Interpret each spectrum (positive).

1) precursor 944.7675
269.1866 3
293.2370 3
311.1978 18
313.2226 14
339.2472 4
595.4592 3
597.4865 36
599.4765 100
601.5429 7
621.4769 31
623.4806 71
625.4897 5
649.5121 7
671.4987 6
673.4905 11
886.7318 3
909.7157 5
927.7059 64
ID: Ion formula probably C61H102NO6+. It comes off at 1596 s.

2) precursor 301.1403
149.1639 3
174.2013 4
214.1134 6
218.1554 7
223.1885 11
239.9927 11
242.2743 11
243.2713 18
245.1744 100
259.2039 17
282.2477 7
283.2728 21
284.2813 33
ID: Ion formula probably C16H22NaO4+. This scan alone may not settle the call. It comes off at 1598 s.

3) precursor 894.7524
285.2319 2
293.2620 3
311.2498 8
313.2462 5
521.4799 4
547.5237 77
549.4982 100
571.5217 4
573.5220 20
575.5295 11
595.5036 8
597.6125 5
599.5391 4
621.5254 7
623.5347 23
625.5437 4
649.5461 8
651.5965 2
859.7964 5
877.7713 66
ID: Ion formula probably C57H100NO6+. It comes off at 1600 s.

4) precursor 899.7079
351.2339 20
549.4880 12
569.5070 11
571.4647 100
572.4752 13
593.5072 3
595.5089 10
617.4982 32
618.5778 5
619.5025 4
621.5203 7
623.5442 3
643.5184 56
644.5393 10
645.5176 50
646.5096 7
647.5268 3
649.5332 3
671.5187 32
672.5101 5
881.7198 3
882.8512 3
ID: The ion is C57H96NaO6+. This scan alone may not settle the call. It comes off at 1602 s.

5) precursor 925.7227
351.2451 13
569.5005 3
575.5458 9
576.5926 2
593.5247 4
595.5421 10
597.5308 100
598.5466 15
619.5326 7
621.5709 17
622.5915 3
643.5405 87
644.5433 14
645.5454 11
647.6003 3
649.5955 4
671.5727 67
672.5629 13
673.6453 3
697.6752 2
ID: Ion formula probably C59H98NaO6+. This scan alone may not settle the call. Estimated probability 0.71. It comes off at 1603 s.
Peak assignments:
- 671.5727 C45H76NaO2+
- 643.5405 C43H72NaO2+
- 598.5466 C44H70+•
- 595.5421 C39H72NaO2+
- 593.5247 C39H70NaO2+

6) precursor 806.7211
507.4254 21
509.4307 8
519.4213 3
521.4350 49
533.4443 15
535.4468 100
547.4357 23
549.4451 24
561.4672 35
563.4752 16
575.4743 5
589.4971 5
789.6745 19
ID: The ion is C50H96NO6+. Some main peaks are unassigned, so the spectrum may be mixed. It comes off at 1608 s.

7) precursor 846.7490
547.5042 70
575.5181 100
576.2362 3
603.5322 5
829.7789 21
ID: Ion formula probably C53H100NO6+. This scan alone may not settle the call. Some main peaks are unassigned, so the spectrum may be mixed. It comes off at 1618 s.

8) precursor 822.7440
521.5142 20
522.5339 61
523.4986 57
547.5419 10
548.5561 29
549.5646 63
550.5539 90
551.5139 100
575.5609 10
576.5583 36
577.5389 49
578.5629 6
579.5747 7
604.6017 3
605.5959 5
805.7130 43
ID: The ion is C51H98NO6+. What was isolated is the M+2 isotope of that ion. It comes off at 1619 s.

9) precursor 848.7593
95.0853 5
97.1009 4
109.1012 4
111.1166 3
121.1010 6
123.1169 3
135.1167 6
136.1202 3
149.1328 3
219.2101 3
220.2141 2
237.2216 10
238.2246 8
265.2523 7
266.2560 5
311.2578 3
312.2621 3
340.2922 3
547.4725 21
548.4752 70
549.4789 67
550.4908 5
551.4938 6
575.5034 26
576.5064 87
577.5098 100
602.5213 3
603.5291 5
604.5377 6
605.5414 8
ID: Ion formula probably C53H100NO6+. What was isolated is the M+2 isotope of that ion. It comes off at 1621 s.

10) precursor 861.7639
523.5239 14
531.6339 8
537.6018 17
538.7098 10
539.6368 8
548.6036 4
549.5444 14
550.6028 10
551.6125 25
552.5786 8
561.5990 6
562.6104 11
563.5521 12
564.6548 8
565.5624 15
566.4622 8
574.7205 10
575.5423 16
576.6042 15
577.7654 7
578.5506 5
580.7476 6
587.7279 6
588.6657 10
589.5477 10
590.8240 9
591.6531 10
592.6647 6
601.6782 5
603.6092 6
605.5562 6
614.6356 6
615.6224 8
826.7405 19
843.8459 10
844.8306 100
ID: The ion is C53H101N2O6+. This ion alone may not settle the call. It comes off at 1622 s.

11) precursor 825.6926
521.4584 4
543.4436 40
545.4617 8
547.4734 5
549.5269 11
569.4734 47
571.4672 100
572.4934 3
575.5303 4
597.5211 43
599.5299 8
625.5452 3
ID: Ion formula probably C51H94NaO6+. It comes off at 1624 s.
Peak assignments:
- 597.5211 C38H70NaO3+
- 571.4672 C35H64NaO4+
- 569.4734 C32H66NaO6+
- 547.4734 C35H63O4+

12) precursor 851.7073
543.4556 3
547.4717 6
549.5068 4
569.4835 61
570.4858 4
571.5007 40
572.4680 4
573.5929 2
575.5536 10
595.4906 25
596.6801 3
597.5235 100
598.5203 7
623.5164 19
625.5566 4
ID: Likely formula C53H96O6 ([M+Na]+, ion C53H96NaO6+). Class: Glycerolipids. This scan alone may not settle the call. Estimated probability 0.90. It comes off at 1626 s.
Peak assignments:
- 625.5566 C42H73O3+
- 597.5235 C40H69O3+
- 547.4717 C35H63O4+

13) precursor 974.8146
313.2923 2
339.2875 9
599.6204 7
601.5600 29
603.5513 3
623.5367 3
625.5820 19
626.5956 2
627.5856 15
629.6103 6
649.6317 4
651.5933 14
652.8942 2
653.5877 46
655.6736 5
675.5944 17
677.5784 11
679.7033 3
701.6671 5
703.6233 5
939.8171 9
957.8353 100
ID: The ion is C63H108NO6+. It comes off at 1631 s.

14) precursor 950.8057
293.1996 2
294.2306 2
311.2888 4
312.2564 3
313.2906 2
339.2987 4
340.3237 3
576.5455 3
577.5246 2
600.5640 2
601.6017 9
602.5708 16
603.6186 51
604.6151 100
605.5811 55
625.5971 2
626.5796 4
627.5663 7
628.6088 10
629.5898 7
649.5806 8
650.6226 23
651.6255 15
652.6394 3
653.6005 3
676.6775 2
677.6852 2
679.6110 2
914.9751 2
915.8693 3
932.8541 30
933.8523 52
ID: Ion formula probably C61H106NO6+. What was isolated is the M+2 isotope of that ion. It comes off at 1633 s.

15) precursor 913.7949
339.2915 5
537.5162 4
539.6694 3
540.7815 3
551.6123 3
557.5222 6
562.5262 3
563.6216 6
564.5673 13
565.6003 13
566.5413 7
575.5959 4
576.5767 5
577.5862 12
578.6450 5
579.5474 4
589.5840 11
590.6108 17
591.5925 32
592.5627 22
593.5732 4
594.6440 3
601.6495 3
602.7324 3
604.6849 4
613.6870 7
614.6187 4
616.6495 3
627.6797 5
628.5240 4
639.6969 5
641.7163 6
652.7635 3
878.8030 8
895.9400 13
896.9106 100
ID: Ion formula probably C57H105N2O6+. This ion alone may not settle the call. It comes off at 1633 s.

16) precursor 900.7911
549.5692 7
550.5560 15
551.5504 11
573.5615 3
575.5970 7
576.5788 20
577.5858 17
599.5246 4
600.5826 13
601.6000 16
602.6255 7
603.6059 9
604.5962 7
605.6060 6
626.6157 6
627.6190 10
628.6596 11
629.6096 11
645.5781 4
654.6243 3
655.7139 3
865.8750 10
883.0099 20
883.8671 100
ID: Ion formula probably C57H104NO6+. What was isolated is the M+2 isotope of that ion. It comes off at 1637 s.

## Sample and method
Sample origin: Homo sapiens
Mass spectrometer: LTQ Orbitrap Velos
Strain: Huh7 cell line
Time: 24 h post infection
Method: positive ion mode lipidomics, LC-MS/MS
Treatment: Zika virus infection
Material: cultured cells (lipid extract)
Project: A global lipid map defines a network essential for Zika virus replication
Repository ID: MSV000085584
